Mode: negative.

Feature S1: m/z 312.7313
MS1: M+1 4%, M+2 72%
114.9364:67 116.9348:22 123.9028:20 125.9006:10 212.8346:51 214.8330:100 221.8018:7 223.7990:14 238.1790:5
Reads as inorganic or metal-containing ion. Retention time: 6.5 min. Collision energy 77.

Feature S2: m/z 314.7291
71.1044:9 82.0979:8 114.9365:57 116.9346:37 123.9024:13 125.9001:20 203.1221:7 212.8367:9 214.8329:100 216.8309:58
Reads as inorganic or metal-containing ion. Retention time: 6.5 min. Collision energy 77.

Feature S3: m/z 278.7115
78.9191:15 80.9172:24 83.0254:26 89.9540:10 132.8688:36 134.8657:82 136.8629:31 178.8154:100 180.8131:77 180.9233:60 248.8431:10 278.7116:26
Reads as inorganic or metal-containing ion. Retention time: 6.1 min. Collision energy 77.

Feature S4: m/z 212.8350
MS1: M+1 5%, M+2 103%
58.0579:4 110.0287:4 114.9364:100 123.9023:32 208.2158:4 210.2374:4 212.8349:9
Reads as inorganic or metal-containing ion. Retention time: 6.6 min. Collision energy 77.

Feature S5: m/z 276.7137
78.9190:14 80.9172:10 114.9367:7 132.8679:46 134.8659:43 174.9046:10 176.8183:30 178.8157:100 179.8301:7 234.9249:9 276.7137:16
Reads as inorganic or metal-containing ion. Retention time: 6.1 min. Collision energy 77.

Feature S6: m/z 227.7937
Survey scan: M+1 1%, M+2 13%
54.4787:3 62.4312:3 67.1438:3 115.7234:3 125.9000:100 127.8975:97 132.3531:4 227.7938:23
Reads as inorganic or metal-containing ion. This scan alone may not settle the call. Retention time: 6.3 min. Collision energy 77.

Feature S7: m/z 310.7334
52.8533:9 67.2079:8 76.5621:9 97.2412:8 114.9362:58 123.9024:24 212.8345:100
Reads as inorganic or metal-containing ion. Retention time: 6.0 min. Collision energy 77.

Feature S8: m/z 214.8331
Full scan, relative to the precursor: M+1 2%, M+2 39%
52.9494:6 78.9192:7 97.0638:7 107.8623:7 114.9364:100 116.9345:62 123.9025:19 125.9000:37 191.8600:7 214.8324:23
Reads as inorganic or metal-containing ion. Retention time: 6.7 min. Collision energy 77.

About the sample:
Acquired on: Thermo Orbitrap Exploris 240
Run type: blank
Run details: material: Bacterial cells
Project: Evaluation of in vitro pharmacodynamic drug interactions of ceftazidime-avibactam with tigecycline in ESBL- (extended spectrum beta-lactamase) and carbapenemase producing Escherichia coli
